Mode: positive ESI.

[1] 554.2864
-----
413.2722(1000) "C26H37O4+"
91.0548(329) "C7H7+"
67.0550(311) "C5H7+"
142.0267(275) "C2H9NO4P+"
79.0549(259) "C6H7+"
57.0707(223) "C4H9+"
81.0706(222) "C6H9+"
95.0861(216) "C7H11+"
93.0704(208) "C7H9+"
101.0238(187) "C4H5O3+"
105.0704(175) "C8H9+"
438.2176(162) "C23H35O6P+•"
71.0863(144) "C5H11+"
313.2740(131) "C19H37O3+"
397.1786(130) "C20H30O6P+"
117.0703(118) "C9H9+"
57.0343(113) "C3H5O+"
175.0604(104) "C7H11O5+"
119.0859(101) "C9H11+"
131.0858(88) "C10H11+"
466.2477(79)
88.0399(79) "C3H6NO2+"
55.0551(79) "C4H7+"
109.1017(76) "C8H13+"
69.0707(76) "C5H9+"
85.1018(74) "C6H13+"
107.0859(68) "C8H11+"
95.0495(61) "C6H7O+"
83.0861(60) "C6H11+"
103.0394(60) "C4H7O3+"
73.0292(60) "C3H5O2+"
498.2404(56)
129.0698(55) "C10H9+"
121.1019(52) "C9H13+"
382.1552(51)
424.2061(51) "C25H31NO3P+"
-----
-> Ion formula probably C28H45NO8P+. Another ion of the same compound would help confirm this. Confidence 0.74. Retention time: 176 s.

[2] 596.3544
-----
184.0736(1000) "C5H15NO4P+"
86.0970(389) "C5H12N+"
125.0001(246) "C2H6O4P+"
596.3561(137) "precursor"
60.0816(78) "C3H10N+"
71.0737(35)
104.1075(31)
98.9847(29)
-----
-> Probably PC 20:1;O2, C28H54NO10P, as [M+H]+. Confidence 0.78. Retention time: 176 s.

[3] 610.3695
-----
184.0736(1000) "C5H15NO4P+"
86.0970(291) "C5H12N+"
125.0001(200) "C2H6O4P+"
610.3712(102) "precursor"
60.0816(64) "C3H10N+"
71.0736(27)
98.9847(26)
104.1075(25)
-----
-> A weak lead: PC 21:1;O2, C29H56NO10P, [M+H]+. Confidence 0.97. Retention time: 177 s.

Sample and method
Species: Mus musculus
Instrument: Q Exactive Plus
This injection: treatment: influenza A virus infection; health: influenza; latitude and longitude as deposited: 35.19 N, 97.44 W; material: lung tissue; method: C8 reverse phase, positive polarity, ddMS2, Q Exactive Plus; extract: methanol-water then dichloromethane-methanol
Data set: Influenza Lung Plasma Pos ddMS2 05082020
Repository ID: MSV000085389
